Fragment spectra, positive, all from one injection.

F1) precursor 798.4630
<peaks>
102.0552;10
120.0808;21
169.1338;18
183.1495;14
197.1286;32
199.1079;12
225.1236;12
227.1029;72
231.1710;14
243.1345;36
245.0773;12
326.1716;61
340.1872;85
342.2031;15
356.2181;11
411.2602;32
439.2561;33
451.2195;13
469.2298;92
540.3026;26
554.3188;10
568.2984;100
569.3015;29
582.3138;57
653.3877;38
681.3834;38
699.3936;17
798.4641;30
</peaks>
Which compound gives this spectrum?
Fragments with one fitting formula: 169.1338 C9H17N2O+, 102.0552 C4H8NO2+. Observed at 3.6 min.

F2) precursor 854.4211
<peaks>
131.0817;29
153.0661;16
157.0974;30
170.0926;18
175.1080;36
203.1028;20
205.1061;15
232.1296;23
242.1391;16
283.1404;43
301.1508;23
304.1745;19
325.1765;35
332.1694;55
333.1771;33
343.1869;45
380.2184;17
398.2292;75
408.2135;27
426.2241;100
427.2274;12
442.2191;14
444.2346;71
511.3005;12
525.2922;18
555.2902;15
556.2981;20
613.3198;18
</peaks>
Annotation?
Fragments with one fitting formula: 170.0926 C7H12N3O2+, 157.0974 C7H13N2O2+, 153.0661 C7H9N2O2+, 131.0817 C5H11N2O2+. Observed at 4.1 min.

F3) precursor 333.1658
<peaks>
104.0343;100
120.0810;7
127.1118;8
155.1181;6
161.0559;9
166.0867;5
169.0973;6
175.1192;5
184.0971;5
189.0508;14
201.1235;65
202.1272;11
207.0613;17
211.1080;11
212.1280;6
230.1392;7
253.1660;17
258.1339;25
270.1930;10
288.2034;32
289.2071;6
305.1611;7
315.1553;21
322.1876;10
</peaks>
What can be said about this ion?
Ion formula probably C14H25N2O7+. Estimated probability 0.84. Observed at 3.6 min.
Fragment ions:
104.0343: C3H6NO3+
127.1118: C8H15O+
155.1181: C8H15N2O+ (C6H10O6 lost)
161.0559: C5H9N2O4+ (C9H16O3 lost)
166.0867: C9H12NO2+ (C5H13NO5 lost)
169.0973: C8H13N2O2+ (C6H12O5 lost)
184.0971: C9H14NO3+ (C5H11NO4 lost)
189.0508: C6H9N2O5+ (C8H16O2 lost)
201.1235: C9H17N2O3+ (C5H8O4 lost)
207.0613: C6H11N2O6+ (C8H14O lost)
211.1080: C10H15N2O3+ (C4H10O4 lost)
212.1280: C11H18NO3+ (C3H7NO4 lost)
230.1392: C11H20NO4+ (C3H5NO3 lost)
258.1339: C12H20NO5+ (C2H5NO2 lost)
315.1553: C14H23N2O6+ (H2O lost)

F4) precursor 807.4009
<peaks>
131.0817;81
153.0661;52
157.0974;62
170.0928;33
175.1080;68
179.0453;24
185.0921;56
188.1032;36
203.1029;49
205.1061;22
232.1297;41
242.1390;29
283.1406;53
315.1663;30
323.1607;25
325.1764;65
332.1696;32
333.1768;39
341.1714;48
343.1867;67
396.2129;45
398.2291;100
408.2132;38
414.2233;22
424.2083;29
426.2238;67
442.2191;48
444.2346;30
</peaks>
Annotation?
Fragments with one fitting formula: 170.0928 C7H12N3O2+, 157.0974 C7H13N2O2+, 153.0661 C7H9N2O2+, 131.0817 C5H11N2O2+. Observed at 4.2 min.

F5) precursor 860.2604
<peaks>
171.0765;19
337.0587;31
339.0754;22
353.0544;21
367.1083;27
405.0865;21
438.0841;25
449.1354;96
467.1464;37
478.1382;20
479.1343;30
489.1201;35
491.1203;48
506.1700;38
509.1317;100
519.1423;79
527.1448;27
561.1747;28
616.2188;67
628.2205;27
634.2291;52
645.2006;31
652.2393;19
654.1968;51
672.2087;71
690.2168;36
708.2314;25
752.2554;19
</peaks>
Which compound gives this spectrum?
Fragments with one fitting formula: 171.0765 C7H11N2O3+. Observed at 3.1 min.

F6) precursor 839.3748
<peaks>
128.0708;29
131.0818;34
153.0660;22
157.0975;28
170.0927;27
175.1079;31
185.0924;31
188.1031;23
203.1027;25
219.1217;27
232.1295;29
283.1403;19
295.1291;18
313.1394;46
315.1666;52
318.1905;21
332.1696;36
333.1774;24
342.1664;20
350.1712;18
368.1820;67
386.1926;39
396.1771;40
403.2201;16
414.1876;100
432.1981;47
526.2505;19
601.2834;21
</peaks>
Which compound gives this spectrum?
Fragments with one fitting formula: 170.0927 C7H12N3O2+, 157.0975 C7H13N2O2+, 153.0660 C7H9N2O2+, 131.0818 C5H11N2O2+, 128.0708 C6H10NO2+. Observed at 3.2 min.

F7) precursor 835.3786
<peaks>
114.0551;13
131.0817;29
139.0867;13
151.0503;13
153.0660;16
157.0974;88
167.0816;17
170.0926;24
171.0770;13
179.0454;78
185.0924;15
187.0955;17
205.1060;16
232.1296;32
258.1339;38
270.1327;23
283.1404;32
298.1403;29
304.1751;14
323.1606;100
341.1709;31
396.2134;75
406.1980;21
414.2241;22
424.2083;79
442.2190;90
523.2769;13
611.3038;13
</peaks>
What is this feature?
Fragments with one fitting formula: 171.0770 C7H11N2O3+, 170.0926 C7H12N3O2+, 167.0816 C8H11N2O2+, 157.0974 C7H13N2O2+, 153.0660 C7H9N2O2+, 139.0867 C7H11N2O+, 131.0817 C5H11N2O2+, 114.0551 C5H8NO2+. Observed at 4.2 min.

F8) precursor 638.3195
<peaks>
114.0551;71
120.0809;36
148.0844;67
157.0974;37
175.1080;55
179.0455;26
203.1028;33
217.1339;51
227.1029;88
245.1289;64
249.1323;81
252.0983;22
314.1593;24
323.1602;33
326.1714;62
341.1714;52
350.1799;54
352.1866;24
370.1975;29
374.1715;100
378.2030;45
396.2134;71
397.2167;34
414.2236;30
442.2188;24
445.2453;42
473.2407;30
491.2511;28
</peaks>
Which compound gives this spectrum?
C33H44N5O8+; most likely C33H43N5O8 as [M+H]+. No structure assigned. A better scan would help confirm this. Estimated probability 0.70. Observed at 3.7 min.
Fragment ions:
114.0551: C5H8NO2+
157.0974: C7H13N2O2+
175.1080: C7H15N2O3+
179.0455: C8H7N2O3+
203.1028: C8H15N2O4+
217.1339: C13H17N2O+
227.1029: C10H15N2O4+
245.1289: C14H17N2O2+
252.0983: C11H14N3O4+
314.1593: C15H24NO6+
323.1602: C16H23N2O5+
326.1714: C15H24N3O5+
341.1714: C16H25N2O6+
352.1866: C17H26N3O5+
370.1975: C17H28N3O6+
374.1715: C19H24N3O5+
378.2030: C19H28N3O5+
396.2134: C19H30N3O6+
445.2453: C23H33N4O5+ (C10H11NO3 lost)
473.2407: C24H33N4O6+ (C9H11NO2 lost)
491.2511: C24H35N4O7+ (C9H9NO lost)
Structure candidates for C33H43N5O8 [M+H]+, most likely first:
CC(C)C(NC(=O)C(CCC(=O)O)NC(=O)C1CCCN1C(=O)C(N)Cc1ccccc1)C(=O)NC(Cc1ccccc1)C(=O)O (in silico) (14%)
not listed (86%)

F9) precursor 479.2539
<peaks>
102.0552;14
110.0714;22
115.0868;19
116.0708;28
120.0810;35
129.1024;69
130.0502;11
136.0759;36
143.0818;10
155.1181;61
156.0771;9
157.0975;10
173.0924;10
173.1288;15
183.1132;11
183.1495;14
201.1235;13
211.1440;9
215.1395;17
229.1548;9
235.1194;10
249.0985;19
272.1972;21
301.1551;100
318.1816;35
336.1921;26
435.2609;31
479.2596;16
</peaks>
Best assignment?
Fragments with one fitting formula: 173.1288 C8H17N2O2+, 173.0924 C7H13N2O3+, 157.0975 C7H13N2O2+, 156.0771 C6H10N3O2+, 155.1181 C8H15N2O+, 143.0818 C6H11N2O2+, 136.0759 C8H10NO+, 130.0502 C5H8NO3+, 116.0708 C5H10NO2+, 115.0868 C5H11N2O+, 110.0714 C5H8N3+, 102.0552 C4H8NO2+. Possible markers: 136.0759 (tyrosine immonium), 110.0714 (histidine immonium). Formula candidates: C20H39N4O7S+ 0.22. Observed at 2.1 min.

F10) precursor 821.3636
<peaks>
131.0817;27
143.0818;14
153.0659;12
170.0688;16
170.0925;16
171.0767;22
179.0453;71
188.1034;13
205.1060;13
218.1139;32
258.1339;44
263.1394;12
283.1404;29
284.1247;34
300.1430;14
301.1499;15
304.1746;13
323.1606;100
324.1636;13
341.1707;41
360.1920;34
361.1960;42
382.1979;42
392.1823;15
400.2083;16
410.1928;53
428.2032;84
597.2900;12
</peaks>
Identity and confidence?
Fragments with one fitting formula: 171.0767 C7H11N2O3+, 170.0925 C7H12N3O2+, 153.0659 C7H9N2O2+, 143.0818 C6H11N2O2+, 131.0817 C5H11N2O2+. Observed at 4.0 min.

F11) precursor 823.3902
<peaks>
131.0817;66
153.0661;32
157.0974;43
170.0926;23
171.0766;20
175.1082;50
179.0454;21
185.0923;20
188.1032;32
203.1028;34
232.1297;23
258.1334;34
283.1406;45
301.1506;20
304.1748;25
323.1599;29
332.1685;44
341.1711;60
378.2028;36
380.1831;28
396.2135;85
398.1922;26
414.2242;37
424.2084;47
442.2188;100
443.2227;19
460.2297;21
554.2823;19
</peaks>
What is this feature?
Fragments with one fitting formula: 171.0766 C7H11N2O3+, 170.0926 C7H12N3O2+, 157.0974 C7H13N2O2+, 153.0661 C7H9N2O2+, 131.0817 C5H11N2O2+. Observed at 3.9 min.

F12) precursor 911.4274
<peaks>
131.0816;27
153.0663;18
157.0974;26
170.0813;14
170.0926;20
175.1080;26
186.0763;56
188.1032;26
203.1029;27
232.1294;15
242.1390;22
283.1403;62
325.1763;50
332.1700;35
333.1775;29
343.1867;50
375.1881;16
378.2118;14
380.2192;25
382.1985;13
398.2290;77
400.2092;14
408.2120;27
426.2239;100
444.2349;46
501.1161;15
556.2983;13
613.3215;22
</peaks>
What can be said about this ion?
Fragments with one fitting formula: 170.0926 C7H12N3O2+, 170.0813 C8H12NO3+, 157.0974 C7H13N2O2+, 153.0663 C7H9N2O2+, 131.0816 C5H11N2O2+. Observed at 4.1 min.

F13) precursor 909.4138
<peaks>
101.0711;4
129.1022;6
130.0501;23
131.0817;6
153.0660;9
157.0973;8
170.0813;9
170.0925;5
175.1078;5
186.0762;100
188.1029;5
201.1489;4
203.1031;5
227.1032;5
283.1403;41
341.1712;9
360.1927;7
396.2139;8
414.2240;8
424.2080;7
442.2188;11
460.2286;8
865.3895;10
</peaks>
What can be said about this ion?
Fragments with one fitting formula: 170.0925 C7H12N3O2+, 170.0813 C8H12NO3+, 157.0973 C7H13N2O2+, 153.0660 C7H9N2O2+, 131.0817 C5H11N2O2+, 130.0501 C5H8NO3+. Observed at 3.8 min.

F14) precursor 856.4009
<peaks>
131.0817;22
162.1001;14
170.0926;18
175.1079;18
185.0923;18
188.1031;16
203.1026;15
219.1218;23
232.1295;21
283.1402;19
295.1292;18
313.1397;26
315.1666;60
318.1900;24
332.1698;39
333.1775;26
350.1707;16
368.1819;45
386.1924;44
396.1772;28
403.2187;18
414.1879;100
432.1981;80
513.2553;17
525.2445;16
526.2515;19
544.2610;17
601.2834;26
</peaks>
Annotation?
Ion formula probably C34H59N9NaO15+. Another ion of the same compound would help confirm this. Estimated probability 0.59. Observed at 3.2 min.
Fragment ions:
131.0817: C5H11N2O2+
162.1001: C7H13N3Na+
170.0926: C7H12N3O2+
175.1079: C7H15N2O3+
185.0923: C8H13N2O3+
188.1031: C7H14N3O3+
219.1218: C9H16N4NaO+
232.1295: C9H18N3O4+

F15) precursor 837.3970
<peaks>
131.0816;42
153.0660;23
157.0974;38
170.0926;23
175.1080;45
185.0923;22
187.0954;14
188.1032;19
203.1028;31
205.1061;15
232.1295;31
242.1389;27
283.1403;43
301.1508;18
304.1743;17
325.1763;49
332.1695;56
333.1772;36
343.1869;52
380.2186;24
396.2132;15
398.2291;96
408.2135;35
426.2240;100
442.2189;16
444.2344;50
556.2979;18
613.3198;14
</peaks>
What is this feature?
Fragments with one fitting formula: 170.0926 C7H12N3O2+, 157.0974 C7H13N2O2+, 153.0660 C7H9N2O2+, 131.0816 C5H11N2O2+. Observed at 4.1 min.

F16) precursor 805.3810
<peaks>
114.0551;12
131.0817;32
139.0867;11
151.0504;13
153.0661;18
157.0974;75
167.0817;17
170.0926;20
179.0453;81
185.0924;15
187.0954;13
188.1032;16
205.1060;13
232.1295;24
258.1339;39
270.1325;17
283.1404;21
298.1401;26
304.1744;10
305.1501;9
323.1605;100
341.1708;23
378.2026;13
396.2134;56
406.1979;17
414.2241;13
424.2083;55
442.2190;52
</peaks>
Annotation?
Fragments with one fitting formula: 170.0926 C7H12N3O2+, 167.0817 C8H11N2O2+, 157.0974 C7H13N2O2+, 153.0661 C7H9N2O2+, 139.0867 C7H11N2O+, 131.0817 C5H11N2O2+, 114.0551 C5H8NO2+. Observed at 4.0 min.

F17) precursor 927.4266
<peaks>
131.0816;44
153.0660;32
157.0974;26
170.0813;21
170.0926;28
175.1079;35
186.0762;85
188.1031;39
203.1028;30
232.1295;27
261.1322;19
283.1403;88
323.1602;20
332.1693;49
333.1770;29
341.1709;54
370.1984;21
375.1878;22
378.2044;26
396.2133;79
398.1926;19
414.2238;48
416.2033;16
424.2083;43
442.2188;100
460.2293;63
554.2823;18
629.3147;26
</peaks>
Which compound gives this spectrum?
Fragments with one fitting formula: 170.0926 C7H12N3O2+, 170.0813 C8H12NO3+, 157.0974 C7H13N2O2+, 153.0660 C7H9N2O2+, 131.0816 C5H11N2O2+. Observed at 3.7 min.

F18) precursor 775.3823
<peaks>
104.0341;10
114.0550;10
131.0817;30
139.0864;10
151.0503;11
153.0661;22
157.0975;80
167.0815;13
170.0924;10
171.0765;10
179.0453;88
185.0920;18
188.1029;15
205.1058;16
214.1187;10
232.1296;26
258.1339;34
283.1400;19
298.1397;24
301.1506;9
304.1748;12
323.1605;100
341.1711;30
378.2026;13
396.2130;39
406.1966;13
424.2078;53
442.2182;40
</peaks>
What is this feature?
Fragments with one fitting formula: 171.0765 C7H11N2O3+, 170.0924 C7H12N3O2+, 167.0815 C8H11N2O2+, 157.0975 C7H13N2O2+, 153.0661 C7H9N2O2+, 139.0864 C7H11N2O+, 131.0817 C5H11N2O2+, 114.0550 C5H8NO2+, 104.0341 C3H6NO3+. Observed at 4.1 min.

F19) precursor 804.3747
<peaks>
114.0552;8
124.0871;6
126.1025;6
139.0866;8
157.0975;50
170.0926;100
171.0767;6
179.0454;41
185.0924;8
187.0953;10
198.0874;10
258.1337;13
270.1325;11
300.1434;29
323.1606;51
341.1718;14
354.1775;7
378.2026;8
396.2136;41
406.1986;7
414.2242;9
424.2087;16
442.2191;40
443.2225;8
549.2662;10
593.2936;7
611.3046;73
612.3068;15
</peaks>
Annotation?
Fragments with one fitting formula: 171.0767 C7H11N2O3+, 170.0926 C7H12N3O2+, 157.0975 C7H13N2O2+, 139.0866 C7H11N2O+, 126.1025 C6H12N3+, 124.0871 C6H10N3+, 114.0552 C5H8NO2+. Observed at 4.0 min.

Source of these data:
Organism: Paraburkholderia sp. GV052
Acquired on: Q Exactive
Extract: methanol-water (1:1)
Material: culture supernatant
Medium: R2A
Method: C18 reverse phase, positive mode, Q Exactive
Strain: Paraburkholderia sp. GV052
Project: Populus trees 153 microbial isolates
Accession: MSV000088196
